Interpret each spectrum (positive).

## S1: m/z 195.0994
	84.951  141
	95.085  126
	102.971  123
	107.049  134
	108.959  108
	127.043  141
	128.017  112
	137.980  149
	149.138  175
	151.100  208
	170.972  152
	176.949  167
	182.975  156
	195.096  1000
Small ions: 95.085 C7H11+. Observed at 0.3 min.

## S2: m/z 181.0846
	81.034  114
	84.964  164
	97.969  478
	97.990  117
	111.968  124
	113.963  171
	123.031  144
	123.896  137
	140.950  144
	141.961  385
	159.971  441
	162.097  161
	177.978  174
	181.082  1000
Likely inorganic or metal-containing ion. A better scan would help confirm this. Estimated probability 0.77. Observed at 0.3 min.

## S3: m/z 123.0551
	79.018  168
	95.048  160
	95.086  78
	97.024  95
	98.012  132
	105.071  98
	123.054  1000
Tentative composition C6H7N2O+. Observed at 0.4 min.

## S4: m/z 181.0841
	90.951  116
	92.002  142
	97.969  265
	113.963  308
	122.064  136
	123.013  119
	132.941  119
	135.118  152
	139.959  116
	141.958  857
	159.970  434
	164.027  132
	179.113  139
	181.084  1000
Likely inorganic or metal-containing ion. A better scan would help confirm this. Estimated probability 0.78. Observed at 0.4 min.

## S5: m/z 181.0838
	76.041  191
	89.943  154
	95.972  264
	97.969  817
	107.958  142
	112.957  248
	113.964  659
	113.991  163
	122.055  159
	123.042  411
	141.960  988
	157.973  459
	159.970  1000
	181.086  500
Likely inorganic or metal-containing ion. Estimated probability 0.80. Observed at 0.4 min.

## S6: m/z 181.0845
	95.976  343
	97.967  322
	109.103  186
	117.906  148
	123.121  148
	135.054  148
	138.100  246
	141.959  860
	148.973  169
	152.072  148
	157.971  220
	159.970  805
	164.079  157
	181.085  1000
Likely inorganic or metal-containing ion. A better scan would help confirm this. Estimated probability 0.78. Observed at 0.4 min.

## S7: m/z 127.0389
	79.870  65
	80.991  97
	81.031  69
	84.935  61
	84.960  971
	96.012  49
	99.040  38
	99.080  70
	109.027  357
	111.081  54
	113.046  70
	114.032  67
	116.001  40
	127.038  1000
The ion is C6H7O3+. A better scan would help confirm this. Observed at 0.4 min.

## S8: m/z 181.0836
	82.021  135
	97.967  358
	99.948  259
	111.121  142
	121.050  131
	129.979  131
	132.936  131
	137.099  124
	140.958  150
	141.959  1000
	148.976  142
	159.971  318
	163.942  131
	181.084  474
Likely inorganic or metal-containing ion. A better scan would help confirm this. Estimated probability 0.78. Observed at 0.4 min.

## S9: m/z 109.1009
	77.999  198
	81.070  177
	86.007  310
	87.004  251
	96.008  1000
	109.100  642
Tentative composition C8H13+. May be an in-source fragment. Observed at 0.5 min.

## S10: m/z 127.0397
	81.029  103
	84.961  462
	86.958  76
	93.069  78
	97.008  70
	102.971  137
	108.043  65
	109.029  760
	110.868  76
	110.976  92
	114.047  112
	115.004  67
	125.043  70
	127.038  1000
Tentative composition C6H7O3+. A better scan would help confirm this. Observed at 0.5 min.

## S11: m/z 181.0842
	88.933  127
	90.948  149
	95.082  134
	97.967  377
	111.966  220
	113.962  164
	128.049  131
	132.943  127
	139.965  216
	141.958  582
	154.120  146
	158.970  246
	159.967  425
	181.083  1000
Likely inorganic or metal-containing ion. A better scan would help confirm this. Estimated probability 0.78. Observed at 0.5 min.

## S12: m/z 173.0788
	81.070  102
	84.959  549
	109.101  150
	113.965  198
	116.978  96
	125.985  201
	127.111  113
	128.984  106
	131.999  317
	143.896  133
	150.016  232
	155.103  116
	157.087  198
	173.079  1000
No confident match or formula. Observed at 0.5 min.

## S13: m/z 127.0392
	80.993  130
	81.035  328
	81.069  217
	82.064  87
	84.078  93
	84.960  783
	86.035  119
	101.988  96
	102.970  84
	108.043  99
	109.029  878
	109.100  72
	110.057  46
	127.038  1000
The ion is C6H7O3+. A better scan would help confirm this. Observed at 0.5 min.

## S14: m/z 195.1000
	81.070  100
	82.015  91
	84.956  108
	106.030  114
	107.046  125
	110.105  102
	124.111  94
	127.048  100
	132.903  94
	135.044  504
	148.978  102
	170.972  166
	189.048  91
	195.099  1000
Small ions: 81.070 C6H9+. Observed at 0.5 min.

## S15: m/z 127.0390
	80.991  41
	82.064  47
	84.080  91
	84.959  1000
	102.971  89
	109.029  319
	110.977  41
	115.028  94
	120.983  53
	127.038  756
Likely inorganic or metal-containing ion. Estimated probability 0.80. Observed at 0.5 min.

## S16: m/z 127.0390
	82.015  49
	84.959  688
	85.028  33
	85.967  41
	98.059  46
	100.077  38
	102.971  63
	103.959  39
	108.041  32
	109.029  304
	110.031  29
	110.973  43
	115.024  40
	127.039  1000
Main product ions: 109.029 C6H5O2+, 85.028 C4H5O2+. Tentative composition C6H7O3+. Observed at 0.6 min.

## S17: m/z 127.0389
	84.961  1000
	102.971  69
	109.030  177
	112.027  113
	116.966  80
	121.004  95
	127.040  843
Likely inorganic or metal-containing ion. Estimated probability 0.80. Observed at 0.6 min.

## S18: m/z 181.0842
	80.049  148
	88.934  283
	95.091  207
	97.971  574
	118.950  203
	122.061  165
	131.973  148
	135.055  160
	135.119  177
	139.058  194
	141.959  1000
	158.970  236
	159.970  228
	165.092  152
Likely inorganic or metal-containing ion. A better scan would help confirm this. Estimated probability 0.78. Observed at 0.6 min.

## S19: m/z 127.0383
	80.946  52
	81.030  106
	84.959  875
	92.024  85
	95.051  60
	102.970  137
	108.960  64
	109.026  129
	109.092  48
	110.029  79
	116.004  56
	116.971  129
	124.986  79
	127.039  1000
Likely inorganic or metal-containing ion. Estimated probability 0.80. Observed at 0.7 min.

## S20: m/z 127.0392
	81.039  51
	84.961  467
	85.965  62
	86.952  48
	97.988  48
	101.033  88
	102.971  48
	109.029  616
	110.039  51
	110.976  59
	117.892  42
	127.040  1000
The ion is C6H7O3+. A better scan would help confirm this. Observed at 0.7 min.

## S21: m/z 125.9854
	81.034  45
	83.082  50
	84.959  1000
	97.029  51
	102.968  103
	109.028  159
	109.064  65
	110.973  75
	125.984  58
Reads as calcium adduct ion (CaC3H4NO2+). Estimated probability 0.65. Observed at 0.8 min.

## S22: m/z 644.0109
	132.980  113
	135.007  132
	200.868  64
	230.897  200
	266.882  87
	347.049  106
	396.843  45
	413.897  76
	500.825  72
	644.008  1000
Likely inorganic or metal-containing ion. Estimated probability 0.65. Observed at 0.8 min.

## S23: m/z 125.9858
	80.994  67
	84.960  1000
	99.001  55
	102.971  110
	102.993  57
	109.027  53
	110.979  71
Likely inorganic or metal-containing ion. Estimated probability 0.80. Observed at 0.9 min.

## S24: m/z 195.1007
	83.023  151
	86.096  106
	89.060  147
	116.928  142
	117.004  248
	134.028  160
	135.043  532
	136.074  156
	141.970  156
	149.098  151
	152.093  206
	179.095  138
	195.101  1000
Small ions: 89.060 C4H9O2+, 86.096 C5H12N+. Observed at 0.9 min.

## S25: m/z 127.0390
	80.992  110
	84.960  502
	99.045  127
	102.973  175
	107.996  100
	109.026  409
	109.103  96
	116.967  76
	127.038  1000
The ion is C6H7O3+. A better scan would help confirm this. Observed at 0.9 min.

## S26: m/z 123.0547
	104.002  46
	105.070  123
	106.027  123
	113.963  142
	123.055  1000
Tentative composition C6H7N2O+. A better scan would help confirm this. Observed at 0.9 min.

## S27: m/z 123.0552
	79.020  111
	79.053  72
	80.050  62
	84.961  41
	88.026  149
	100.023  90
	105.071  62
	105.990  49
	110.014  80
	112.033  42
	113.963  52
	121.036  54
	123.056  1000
Tentative composition C6H7N2O+. Observed at 0.9 min.

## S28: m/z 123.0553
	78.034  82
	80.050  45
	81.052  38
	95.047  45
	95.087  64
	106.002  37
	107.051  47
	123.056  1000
Fragments: 80.050 C5H6N+, 78.034 C5H4N+. Tentatively Nicotinamide, NC(=O)c1cccnc1 (C6H6N2O, [M+H]+). Observed at 1.0 min.

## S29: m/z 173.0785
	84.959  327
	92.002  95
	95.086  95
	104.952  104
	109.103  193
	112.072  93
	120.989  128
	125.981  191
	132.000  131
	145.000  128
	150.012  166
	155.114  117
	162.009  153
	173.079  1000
Tentative composition C6H14NaO4+. This spectrum alone may not be enough to confirm it. Some main peaks are unassigned, so the spectrum may be mixed. Observed at 1.0 min.

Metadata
Sample origin: Citrus sinensis
Acquired on: maXis 4G
Preparation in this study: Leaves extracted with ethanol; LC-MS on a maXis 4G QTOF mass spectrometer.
Sample: material: leaf; method: maXis 4G LC-MS; extract: ethanol
Study: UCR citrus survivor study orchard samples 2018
